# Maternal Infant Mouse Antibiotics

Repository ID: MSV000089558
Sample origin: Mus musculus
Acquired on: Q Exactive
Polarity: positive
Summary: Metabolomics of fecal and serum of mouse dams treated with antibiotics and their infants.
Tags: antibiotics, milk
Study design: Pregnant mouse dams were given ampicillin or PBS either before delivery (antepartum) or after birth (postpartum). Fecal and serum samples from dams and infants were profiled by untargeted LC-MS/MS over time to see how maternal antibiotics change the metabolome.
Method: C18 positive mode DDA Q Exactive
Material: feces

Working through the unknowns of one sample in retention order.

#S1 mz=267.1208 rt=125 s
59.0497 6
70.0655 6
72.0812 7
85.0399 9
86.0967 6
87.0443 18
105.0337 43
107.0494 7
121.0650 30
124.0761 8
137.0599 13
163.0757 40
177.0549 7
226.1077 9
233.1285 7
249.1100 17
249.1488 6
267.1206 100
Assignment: Mass differences fit H2O to 249.1100. Small ions: 124.0761 C7H10NO+, 87.0443 C4H7O2+, 86.0967 C5H12N+, 85.0399 C3H5N2O+, 72.0812 C4H10N+, 70.0655 C4H8N+, 59.0497 C3H7O+. No formula scored well. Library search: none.

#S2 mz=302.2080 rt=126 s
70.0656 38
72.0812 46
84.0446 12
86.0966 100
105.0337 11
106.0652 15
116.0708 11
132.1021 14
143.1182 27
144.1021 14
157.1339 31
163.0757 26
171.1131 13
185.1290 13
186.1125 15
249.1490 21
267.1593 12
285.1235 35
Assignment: Likely formula C14H27N3O4 ([M+H]+, ion C14H28N3O4+). This scan alone may not settle the call. Estimated probability 0.90.

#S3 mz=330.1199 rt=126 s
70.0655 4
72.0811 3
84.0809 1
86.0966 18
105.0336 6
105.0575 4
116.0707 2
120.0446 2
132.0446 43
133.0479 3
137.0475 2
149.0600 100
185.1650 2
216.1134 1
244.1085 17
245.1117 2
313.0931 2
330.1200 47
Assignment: Best ion formula, uncertain: C15H16N5O4+. Estimated probability 0.70.

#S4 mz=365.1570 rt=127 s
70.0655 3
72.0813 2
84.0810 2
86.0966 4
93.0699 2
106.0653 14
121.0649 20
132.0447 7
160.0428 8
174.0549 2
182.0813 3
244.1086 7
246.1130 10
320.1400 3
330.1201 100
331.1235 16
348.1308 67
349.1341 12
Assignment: Mass differences fit NH3 to 348.1308, H2O + NH3 to 330.1201. Best ion formula, uncertain: C15H21N6O5+. Estimated probability 0.71.

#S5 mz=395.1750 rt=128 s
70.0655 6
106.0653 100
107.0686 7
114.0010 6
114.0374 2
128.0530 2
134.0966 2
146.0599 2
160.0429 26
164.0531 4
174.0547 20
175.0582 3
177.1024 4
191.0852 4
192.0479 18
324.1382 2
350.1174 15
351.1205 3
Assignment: Mass differences fit C2H7N to 350.1174. Likely formula C18H26N4O4S ([M+H]+, ion C18H27N4O4S+). Estimated probability 0.81.
Possible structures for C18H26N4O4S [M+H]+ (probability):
- CCNC(=O)C(NC(=O)C(N)c1ccccc1)C1NC(C(=O)O)C(C)(C)S1 (in silico) 0.17
- not listed 0.83

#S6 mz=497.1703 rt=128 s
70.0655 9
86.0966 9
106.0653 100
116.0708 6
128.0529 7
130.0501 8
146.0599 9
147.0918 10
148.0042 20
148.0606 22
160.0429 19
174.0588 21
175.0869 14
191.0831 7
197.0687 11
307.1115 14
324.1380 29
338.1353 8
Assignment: Likely formula C21H28N4O8S ([M+H]+, ion C21H29N4O8S+). Estimated probability 0.74.
Possible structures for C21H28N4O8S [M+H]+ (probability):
- CC1(C)SC(CNC(=O)C(NC(=O)NC(CCC(=O)O)C(=O)O)c2ccccc2)NC1C(=O)O (in silico) 0.11
- CC1(C)SC(C(NC(=O)C(N)c2ccccc2)C(=O)NC(CCC(=O)O)C(=O)O)NC1C(=O)O (in silico) 0.03
- CC1(C)SC(C(NC(=O)C(NC(=O)CCC(N)C(=O)O)c2ccccc2)C(=O)O)NC1C(=O)O (in silico) 0.03
- not listed 0.83

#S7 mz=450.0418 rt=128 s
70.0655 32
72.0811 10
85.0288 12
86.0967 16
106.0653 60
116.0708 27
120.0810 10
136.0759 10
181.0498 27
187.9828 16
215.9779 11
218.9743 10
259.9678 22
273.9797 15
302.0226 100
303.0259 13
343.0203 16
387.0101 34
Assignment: Small ions: 136.0759 C8H10NO+, 120.0810 C8H10N+, 116.0708 C5H10NO2+, 106.0653 C7H8N+, 86.0967 C5H12N+, 85.0288 C4H5O2+, 72.0811 C4H10N+, 70.0655 C4H8N+. Ranked ion formulas (unconfirmed): C17H12N3O12+ (93% of fragment height). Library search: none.

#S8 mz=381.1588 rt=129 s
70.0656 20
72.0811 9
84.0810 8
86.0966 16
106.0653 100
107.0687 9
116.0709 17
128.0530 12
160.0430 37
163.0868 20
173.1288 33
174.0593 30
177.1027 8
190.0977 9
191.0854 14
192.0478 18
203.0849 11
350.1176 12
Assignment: Mass differences fit CH5N to 350.1176. Best ion formula, uncertain: C17H25N4O4S+. Another ion of the same compound would help confirm this. Estimated probability 0.58.

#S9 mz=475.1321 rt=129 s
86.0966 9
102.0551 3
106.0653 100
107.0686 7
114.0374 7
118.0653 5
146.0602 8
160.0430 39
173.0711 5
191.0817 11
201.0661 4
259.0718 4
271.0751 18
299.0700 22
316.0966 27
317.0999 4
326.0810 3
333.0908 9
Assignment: Likely formula C18H26N4O7S2 ([M+H]+, ion C18H27N4O7S2+). Estimated probability 0.89.
Possible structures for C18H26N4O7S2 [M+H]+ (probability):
- CC1(C)SC(C(NC(=O)C(N)c2ccccc2)C(=O)NCCS(=O)(=O)O)NC1C(=O)O (in silico) 0.21
- not listed 0.79

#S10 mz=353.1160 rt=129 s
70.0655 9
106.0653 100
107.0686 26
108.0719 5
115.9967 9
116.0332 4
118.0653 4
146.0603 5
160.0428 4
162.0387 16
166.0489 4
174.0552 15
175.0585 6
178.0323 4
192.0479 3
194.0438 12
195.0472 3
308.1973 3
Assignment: Small ions: 106.0653 C7H8N+, 70.0655 C4H8N+. No formula scored well. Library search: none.

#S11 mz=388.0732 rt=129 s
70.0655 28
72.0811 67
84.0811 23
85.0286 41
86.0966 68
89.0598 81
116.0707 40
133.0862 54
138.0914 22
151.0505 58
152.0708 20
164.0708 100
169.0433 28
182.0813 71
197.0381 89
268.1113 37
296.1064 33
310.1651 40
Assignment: Small ions: 133.0862 C6H13O3+, 116.0707 C5H10NO2+, 89.0598 C4H9O2+, 86.0966 C5H12N+, 85.0286 C4H5O2+, 84.0811 C5H10N+, 72.0811 C4H10N+, 70.0655 C4H8N+. Ranked ion formulas (unconfirmed): C15H19ClN3O5S+ (92% of fragment height). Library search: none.

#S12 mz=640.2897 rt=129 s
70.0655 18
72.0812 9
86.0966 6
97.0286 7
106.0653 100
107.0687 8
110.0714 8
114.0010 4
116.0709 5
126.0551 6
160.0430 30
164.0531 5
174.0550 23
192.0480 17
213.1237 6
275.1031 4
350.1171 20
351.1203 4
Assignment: Small ions: 126.0551 C6H8NO2+, 110.0714 C5H8N3+, 106.0653 C7H8N+, 97.0286 C5H5O2+, 86.0966 C5H12N+, 72.0812 C4H10N+, 70.0655 C4H8N+. No formula scored well. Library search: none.

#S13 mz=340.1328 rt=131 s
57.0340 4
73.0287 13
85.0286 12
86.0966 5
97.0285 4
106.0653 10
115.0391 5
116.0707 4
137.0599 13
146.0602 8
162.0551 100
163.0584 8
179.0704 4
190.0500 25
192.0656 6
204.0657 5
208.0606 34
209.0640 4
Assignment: Best ion formula, uncertain: C15H22N3O4S+. Estimated probability 0.73.

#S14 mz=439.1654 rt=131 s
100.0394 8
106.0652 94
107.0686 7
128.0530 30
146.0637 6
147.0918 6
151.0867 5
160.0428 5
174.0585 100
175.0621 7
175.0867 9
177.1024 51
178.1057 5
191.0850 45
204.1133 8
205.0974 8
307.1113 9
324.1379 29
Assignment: Likely formula C19H26N4O6S ([M+H]+, ion C19H27N4O6S+). This scan alone may not settle the call. Estimated probability 0.85.

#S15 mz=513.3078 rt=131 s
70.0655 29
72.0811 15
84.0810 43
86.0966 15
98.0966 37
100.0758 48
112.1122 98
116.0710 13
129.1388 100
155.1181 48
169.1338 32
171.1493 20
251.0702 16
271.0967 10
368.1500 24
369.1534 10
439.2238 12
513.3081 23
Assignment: Small ions: 169.1338 C9H17N2O+, 155.1181 C8H15N2O+, 129.1388 C7H17N2+, 112.1122 C7H14N+, 100.0758 C5H10NO+, 98.0966 C6H12N+, 84.0810 C5H10N+, 70.0655 C4H8N+. Ranked ion formulas (unconfirmed): C28H41N4O5+ (97% of fragment height). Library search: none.

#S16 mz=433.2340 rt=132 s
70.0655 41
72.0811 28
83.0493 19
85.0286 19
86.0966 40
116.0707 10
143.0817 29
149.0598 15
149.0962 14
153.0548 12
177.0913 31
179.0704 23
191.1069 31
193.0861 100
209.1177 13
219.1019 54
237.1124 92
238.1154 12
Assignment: Best ion formula, uncertain: C23H33N2O6+. Estimated probability 0.55.

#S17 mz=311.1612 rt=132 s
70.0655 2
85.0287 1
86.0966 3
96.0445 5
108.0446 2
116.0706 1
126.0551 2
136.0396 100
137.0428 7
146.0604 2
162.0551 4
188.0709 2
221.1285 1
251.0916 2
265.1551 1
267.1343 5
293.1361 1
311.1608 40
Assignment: Small ions: 96.0445 C5H6NO+. Ranked ion formulas (unconfirmed): C15H23N2O5+ (80% of fragment height). The first would be C15H22N2O5 as [M+H]+. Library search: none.

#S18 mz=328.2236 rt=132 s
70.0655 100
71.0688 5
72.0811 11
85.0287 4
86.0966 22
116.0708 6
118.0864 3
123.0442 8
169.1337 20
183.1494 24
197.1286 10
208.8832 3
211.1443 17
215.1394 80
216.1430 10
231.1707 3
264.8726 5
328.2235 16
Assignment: Tentatively CCC(C)C(NC(=O)C1CCCN1C(=O)C(N)C(C)C)C(=O)O or a related isomer (C16H29N3O4, [M+H]+). Estimated probability 0.52.
Possible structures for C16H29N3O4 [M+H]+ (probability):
- Ile-Pro-Val, CCC(C)C(N)C(=O)N1CCCC1C(=O)NC(C(=O)O)C(C)C 0.28
- Leu-Pro-Val, CC(C)CC(N)C(=O)N1CCCC1C(=O)NC(C(=O)O)C(C)C 0.10
- CCC(C)C(NC(=O)C1CCCN1C(=O)C(N)C(C)C)C(=O)O 0.03
- not listed 0.59

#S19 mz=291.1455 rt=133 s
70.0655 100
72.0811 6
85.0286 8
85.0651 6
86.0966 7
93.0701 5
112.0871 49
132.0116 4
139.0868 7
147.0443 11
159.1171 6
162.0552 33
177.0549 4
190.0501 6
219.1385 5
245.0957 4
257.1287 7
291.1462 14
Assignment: Best ion formula, uncertain: C14H19N4O3+. The call may need more than this one scan. Estimated probability 0.65.
Possible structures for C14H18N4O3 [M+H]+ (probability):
- N=C(N)NCC(O)CC(=O)NC(=O)C=Cc1ccccc1 (in silico) 0.11
- not listed 0.89

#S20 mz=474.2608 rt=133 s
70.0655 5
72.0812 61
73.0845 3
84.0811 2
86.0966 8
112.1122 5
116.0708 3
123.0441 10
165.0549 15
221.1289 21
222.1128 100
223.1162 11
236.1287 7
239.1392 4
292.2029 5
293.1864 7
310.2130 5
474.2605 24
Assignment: [M+H]+ of C25H35N3O6, probably Di-dihydrocaffeoyl spermidine, O=C(CCc1ccc(O)c(O)c1)NCCCCNCCCNC(=O)CCc1ccc(O)c(O)c1. Likely class: Phenols. Estimated probability 0.78.
Possible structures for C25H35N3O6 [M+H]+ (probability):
- Di-dihydrocaffeoyl spermidine, O=C(CCc1ccc(O)c(O)c1)NCCCCNCCCNC(=O)CCc1ccc(O)c(O)c1 0.78
- NCCCCN(CCCNC(=O)CCc1ccc(O)c(O)c1)C(=O)CCc1ccc(O)c(O)c1 0.06
- NCCCNCCCCN(C(=O)CCc1ccc(O)c(O)c1)C(=O)CCc1ccc(O)c(O)c1 0.03
- NCCCN(CCCCNC(=O)CCc1ccc(O)c(O)c1)C(=O)CCc1ccc(O)c(O)c1 0.03
- not listed 0.10

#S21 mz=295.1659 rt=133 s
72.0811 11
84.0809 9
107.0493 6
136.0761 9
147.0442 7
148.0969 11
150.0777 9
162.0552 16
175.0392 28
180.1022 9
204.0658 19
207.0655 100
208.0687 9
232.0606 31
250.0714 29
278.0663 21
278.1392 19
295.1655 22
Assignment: Mass differences fit NH3 to 278.1392. [M+H]+ of C15H22N2O4; best candidate, uncertain: Sinapoylputrescine, COc1cc(C=CC(=O)NCCCCN)cc(OC)c1O. Estimated probability 0.63.
Possible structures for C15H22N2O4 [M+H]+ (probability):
- Sinapoylputrescine, COc1cc(C=CC(=O)NCCCCN)cc(OC)c1O 0.63
- not listed 0.37

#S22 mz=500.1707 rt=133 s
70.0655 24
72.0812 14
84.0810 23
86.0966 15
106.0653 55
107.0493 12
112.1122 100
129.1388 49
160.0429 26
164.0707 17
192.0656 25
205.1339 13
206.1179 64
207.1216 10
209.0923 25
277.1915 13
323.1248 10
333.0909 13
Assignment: Small ions: 129.1388 C7H17N2+, 112.1122 C7H14N+, 107.0493 C7H7O+, 106.0653 C7H8N+, 86.0966 C5H12N+, 84.0810 C5H10N+, 72.0812 C4H10N+, 70.0655 C4H8N+. Ranked ion formulas (unconfirmed): C21H30N3O9S+ (97% of fragment height). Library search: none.

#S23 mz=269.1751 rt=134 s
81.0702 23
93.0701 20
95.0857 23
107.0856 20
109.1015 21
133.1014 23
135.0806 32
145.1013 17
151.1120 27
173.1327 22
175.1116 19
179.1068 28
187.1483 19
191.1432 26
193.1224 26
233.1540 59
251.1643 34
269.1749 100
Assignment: Mass differences fit H2O to 251.1643, 2 H2O to 233.1540. Small ions: 151.1120 C10H15O+, 135.0806 C9H11O+, 133.1014 C10H13+, 109.1015 C8H13+, 107.0856 C8H11+, 95.0857 C7H11+, 93.0701 C7H9+, 81.0702 C6H9+. No formula scored well. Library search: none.

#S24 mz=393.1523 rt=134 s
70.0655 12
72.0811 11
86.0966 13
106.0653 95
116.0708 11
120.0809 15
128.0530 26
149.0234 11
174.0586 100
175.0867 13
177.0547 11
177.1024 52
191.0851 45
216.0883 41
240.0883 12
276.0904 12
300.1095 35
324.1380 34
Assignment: The ion is C16H21N6O6+. This scan alone may not settle the call. Estimated probability 0.92.

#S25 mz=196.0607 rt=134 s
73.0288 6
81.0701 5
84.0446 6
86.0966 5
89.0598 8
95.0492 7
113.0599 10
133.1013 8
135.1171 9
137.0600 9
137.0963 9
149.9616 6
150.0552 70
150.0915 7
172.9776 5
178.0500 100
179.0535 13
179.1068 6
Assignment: Mass differences fit H2O to 178.0500, CH2O2 to 150.0552. Likely formula C9H9NO4 ([M+H]+, ion C9H10NO4+). Estimated probability 0.85.
